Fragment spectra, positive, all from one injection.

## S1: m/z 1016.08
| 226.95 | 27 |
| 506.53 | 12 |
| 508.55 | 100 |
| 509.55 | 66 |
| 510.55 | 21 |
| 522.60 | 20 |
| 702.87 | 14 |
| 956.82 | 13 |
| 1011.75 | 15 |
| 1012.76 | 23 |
Tentative composition C68H139N2O2+. Another ion of the same compound would help confirm this. Confidence 0.57. RT = 7.2 min

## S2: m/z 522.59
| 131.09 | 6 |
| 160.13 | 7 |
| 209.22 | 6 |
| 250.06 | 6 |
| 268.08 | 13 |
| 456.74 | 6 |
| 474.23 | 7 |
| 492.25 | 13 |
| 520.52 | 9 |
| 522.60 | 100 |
Tentative composition C36H76N+. This spectrum alone may not be enough to confirm it. RT = 3.2 min

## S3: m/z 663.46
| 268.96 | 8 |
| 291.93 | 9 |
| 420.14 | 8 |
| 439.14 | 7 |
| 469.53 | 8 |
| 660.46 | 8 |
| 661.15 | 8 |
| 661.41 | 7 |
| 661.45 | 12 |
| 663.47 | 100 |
Tentative composition C40H64NaO6+. This scan alone may not settle the call. RT = 3.6 min

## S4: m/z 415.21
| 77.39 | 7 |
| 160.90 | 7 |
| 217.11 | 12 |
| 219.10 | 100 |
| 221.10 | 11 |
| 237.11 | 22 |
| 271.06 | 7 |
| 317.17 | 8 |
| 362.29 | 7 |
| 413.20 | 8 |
Composition C22H32NaO6+; not identified further. This scan alone may not settle the call. Confidence 0.92. RT = 2.6 min

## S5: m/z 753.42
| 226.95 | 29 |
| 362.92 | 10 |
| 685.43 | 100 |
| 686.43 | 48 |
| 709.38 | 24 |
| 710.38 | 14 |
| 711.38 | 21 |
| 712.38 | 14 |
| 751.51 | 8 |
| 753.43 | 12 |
Tentative composition C37H63KN4NaO8+. Another ion of the same compound would help confirm this. Confidence 0.61. RT = 7.7 min

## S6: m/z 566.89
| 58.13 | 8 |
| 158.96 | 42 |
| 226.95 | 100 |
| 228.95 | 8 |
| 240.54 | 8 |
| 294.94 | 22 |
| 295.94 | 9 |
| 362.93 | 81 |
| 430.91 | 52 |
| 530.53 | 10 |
Likely inorganic or metal-containing ion. This scan alone may not settle the call. Confidence 0.56. RT = 7.2 min

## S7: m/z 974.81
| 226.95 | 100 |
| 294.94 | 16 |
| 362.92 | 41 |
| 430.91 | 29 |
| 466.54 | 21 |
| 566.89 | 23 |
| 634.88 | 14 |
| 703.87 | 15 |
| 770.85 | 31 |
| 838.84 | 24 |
Composition C52H112NO14+; not identified further. Another ion of the same compound would help confirm this. RT = 7.1 min

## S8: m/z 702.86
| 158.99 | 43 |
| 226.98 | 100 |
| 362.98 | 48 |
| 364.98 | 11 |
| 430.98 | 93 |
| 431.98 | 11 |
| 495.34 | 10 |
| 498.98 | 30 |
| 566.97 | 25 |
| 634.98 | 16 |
Probably not a sample metabolite as such: salt cluster ion, C10H6O16F6Na9+. This scan alone may not settle the call. Confidence 0.86. RT = 7.5 min

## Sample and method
Species: Cyanobacteria
Instrument: maXis
Preparation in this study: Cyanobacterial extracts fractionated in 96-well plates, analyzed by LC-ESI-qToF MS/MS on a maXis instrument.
Method: LC-ESI-qToF MS/MS, maXis
Study: Cyanobacteria
